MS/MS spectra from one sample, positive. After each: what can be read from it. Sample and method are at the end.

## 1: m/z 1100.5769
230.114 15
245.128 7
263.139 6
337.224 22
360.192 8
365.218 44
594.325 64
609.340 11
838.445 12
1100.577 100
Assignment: Ion formula C55H78N11O13+; adduct and structure open. Likely class: Carboxylic acids and derivatives. (p = 0.98). Elutes at 5.7 min.
Fragment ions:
  245.128 = C14H17N2O2+
  263.139 = C14H19N2O3+
  1100.577 = C55H78N11O13+ precursor

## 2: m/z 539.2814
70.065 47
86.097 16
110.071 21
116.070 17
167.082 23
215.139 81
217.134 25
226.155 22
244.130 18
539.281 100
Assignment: By mass alone: 116.070 C5H10NO2+, 86.097 C5H12N+, 70.065 C4H8N+. Often a marker: 86.097 (leucine or isoleucine immonium), 70.065 (proline immonium); isomers are possible. Elutes at 5.7 min.

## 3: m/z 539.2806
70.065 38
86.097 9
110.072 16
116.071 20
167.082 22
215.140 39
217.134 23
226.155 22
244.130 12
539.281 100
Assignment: By mass alone: 116.071 C5H10NO2+, 86.097 C5H12N+, 70.065 C4H8N+. Often a marker: 86.097 (leucine or isoleucine immonium), 70.065 (proline immonium); isomers are possible. Elutes at 5.7 min.

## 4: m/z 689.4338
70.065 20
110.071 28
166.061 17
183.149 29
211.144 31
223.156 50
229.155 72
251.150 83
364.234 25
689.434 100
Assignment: Tentatively CC(C)CC(NC(=O)C1CCCN1C(=O)C(CC(C)C)NC(=O)C1CCCN1C(=O)C(CC(C)C)NC(=O)C(N)Cc1cnc[nH]1)C(=O)O or a related isomer (C34H56N8O7, [M+H]+). (p = 0.51). Elutes at 5.7 min.
Chance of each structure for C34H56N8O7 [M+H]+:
  CC(C)CC(NC(=O)C1CCCN1C(=O)C(CC(C)C)NC(=O)C1CCCN1C(=O)C(CC(C)C)NC(=O)C(N)Cc1cnc[nH]1)C(=O)O, p=31%
  CC(C)CC(N)C(=O)NC(Cc1cnc[nH]1)C(=O)NC(CC(C)C)C(=O)N1CCCC1C(=O)NC(CC(C)C)C(=O)N1CCCC1C(=O)O, p=4%
  not listed, p=65%
Fragment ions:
  70.065 = C4H8N+
  110.071 = C5H8N3+
  166.061 = C7H8N3O2+
  183.149 = C10H19N2O+
  211.144 = C11H19N2O2+
  229.155 = C11H21N2O3+
  689.434 = C34H57N8O7+ precursor

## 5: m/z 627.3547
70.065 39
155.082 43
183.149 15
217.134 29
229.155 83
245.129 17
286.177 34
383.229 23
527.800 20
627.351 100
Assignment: Tentatively Isoleucine, L-prolyl-phenylalanyl-prolylglycyl-prolyl-, CCC(C)C(NC(=O)C1CCCN1C(=O)CNC(=O)C1CCCN1C(=O)C(Cc1ccccc1)NC(=O)C1CCCN1)C(=O)O or a related isomer (C32H46N6O7, [M+H]+). This scan alone may not settle the call. (p = 0.53). Elutes at 5.7 min.
Chance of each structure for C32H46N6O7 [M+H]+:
  Isoleucine, L-prolyl-phenylalanyl-prolylglycyl-prolyl-, CCC(C)C(NC(=O)C1CCCN1C(=O)CNC(=O)C1CCCN1C(=O)C(Cc1ccccc1)NC(=O)C1CCCN1)C(=O)O, p=53%
  not listed, p=47%
Fragment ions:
  70.065 = C4H8N+
  155.082 = C7H11N2O2+
  183.149 = C10H19N2O+
  217.134 = C13H17N2O+
  229.155 = C11H21N2O3+
  245.129 = C14H17N2O2+
  627.351 = C32H47N6O7+ precursor

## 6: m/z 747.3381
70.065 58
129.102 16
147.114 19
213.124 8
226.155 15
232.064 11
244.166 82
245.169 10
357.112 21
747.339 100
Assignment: By mass alone: 70.065 C4H8N+. Often a marker: 70.065 (proline immonium); isomers are possible. Elutes at 5.7 min.

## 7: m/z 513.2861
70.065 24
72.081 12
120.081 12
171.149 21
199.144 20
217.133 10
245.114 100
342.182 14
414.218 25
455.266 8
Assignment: Ion formula probably C26H37N6O5+. This spectrum alone may not be enough to confirm it. (p = 0.66). Elutes at 5.7 min.
Chance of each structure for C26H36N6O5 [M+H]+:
  Angiotensin I/II (5-8), CCC(C)C(N)C(=O)NC(Cc1cnc[nH]1)C(=O)N1CCCC1C(=O)NC(Cc1ccccc1)C(=O)O, p=34%
  CC(C)CC(N)C(=O)NC(Cc1cnc[nH]1)C(=O)N1CCCC1C(=O)NC(Cc1ccccc1)C(=O)O (in silico), p=3%
  not listed, p=63%
Fragment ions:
  70.065 = C4H8N+
  72.081 = C4H10N+
  120.081 = C8H10N+
  171.149 = C9H19N2O+
  199.144 = C10H19N2O2+
  217.133 = C13H17N2O+
  455.266 = C25H35N4O4+ loss of CH2N2O

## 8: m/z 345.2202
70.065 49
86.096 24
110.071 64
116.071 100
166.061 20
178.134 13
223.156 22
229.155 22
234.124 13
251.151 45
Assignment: By mass alone: 116.071 C5H10NO2+, 86.096 C5H12N+, 70.065 C4H8N+. Often a marker: 86.096 (leucine or isoleucine immonium), 70.065 (proline immonium); isomers are possible. Elutes at 5.7 min.

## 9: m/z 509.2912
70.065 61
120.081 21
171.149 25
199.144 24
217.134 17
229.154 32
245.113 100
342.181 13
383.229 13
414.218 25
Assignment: By mass alone: 120.081 C8H10N+, 70.065 C4H8N+. Often a marker: 120.081 (phenylalanine immonium), 70.065 (proline immonium); isomers are possible. Elutes at 5.7 min.

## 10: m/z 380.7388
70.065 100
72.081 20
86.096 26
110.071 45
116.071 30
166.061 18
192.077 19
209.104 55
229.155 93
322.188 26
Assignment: By mass alone: 116.071 C5H10NO2+, 86.096 C5H12N+, 72.081 C4H10N+, 70.065 C4H8N+. Often a marker: 86.096 (leucine or isoleucine immonium), 70.065 (proline immonium); isomers are possible. Elutes at 5.7 min.

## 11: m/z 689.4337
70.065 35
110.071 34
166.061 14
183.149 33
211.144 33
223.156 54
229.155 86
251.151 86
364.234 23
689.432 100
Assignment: Tentatively CC(C)CC(N)C(=O)NC(Cc1cnc[nH]1)C(=O)NC(CC(C)C)C(=O)N1CCCC1C(=O)NC(CC(C)C)C(=O)N1CCCC1C(=O)O or a related isomer (C34H56N8O7, [M+H]+). Likely class: Polypeptides. (p = 0.63). Elutes at 5.7 min.
Chance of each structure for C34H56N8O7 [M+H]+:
  CC(C)CC(N)C(=O)NC(Cc1cnc[nH]1)C(=O)NC(CC(C)C)C(=O)N1CCCC1C(=O)NC(CC(C)C)C(=O)N1CCCC1C(=O)O, p=63%
  not listed, p=37%
Fragment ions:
  70.065 = C4H8N+
  110.071 = C5H8N3+
  166.061 = C7H8N3O2+
  183.149 = C10H19N2O+
  211.144 = C11H19N2O2+
  229.155 = C11H21N2O3+
  689.432 = C34H57N8O7+ precursor

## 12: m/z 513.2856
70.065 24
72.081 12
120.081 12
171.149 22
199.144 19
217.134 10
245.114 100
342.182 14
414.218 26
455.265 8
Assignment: Ion formula probably C26H37N6O5+. This spectrum alone may not be enough to confirm it. (p = 0.67). Elutes at 5.8 min.
Chance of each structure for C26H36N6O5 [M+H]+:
  Angiotensin I/II (5-8), CCC(C)C(N)C(=O)NC(Cc1cnc[nH]1)C(=O)N1CCCC1C(=O)NC(Cc1ccccc1)C(=O)O, p=34%
  CC(C)CC(N)C(=O)NC(Cc1cnc[nH]1)C(=O)N1CCCC1C(=O)NC(Cc1ccccc1)C(=O)O (in silico), p=3%
  not listed, p=63%
Fragment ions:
  70.065 = C4H8N+
  72.081 = C4H10N+
  120.081 = C8H10N+
  171.149 = C9H19N2O+
  199.144 = C10H19N2O2+
  217.134 = C13H17N2O+
  455.265 = C25H35N4O4+ loss of CH2N2O

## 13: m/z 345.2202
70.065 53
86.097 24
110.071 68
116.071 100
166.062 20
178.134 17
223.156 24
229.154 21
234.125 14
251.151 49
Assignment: Formula candidates: C17H33N2O3S+, score 0.24. By mass alone: 116.071 C5H10NO2+, 86.097 C5H12N+, 70.065 C4H8N+. Often a marker: 86.097 (leucine or isoleucine immonium), 70.065 (proline immonium); isomers are possible. Elutes at 5.8 min.

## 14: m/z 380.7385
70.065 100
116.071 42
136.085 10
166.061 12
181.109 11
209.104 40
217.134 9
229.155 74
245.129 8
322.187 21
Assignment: By mass alone: 116.071 C5H10NO2+, 70.065 C4H8N+. Often a marker: 70.065 (proline immonium); isomers are possible. Elutes at 5.8 min.

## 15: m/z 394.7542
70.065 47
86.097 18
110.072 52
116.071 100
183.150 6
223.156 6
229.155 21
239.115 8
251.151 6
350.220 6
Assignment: By mass alone: 116.071 C5H10NO2+, 86.097 C5H12N+, 70.065 C4H8N+. Often a marker: 86.097 (leucine or isoleucine immonium), 70.065 (proline immonium); isomers are possible. Elutes at 5.8 min.

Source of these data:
Sample origin: Burkholderia cenocepacia
MS platform: impact II
This injection: time: 48 h; treatment: untreated control; medium: LB; strain: J21315; extract: solid-phase extraction
Dataset: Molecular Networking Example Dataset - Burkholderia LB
Keywords: Burkholderia, ornibactin
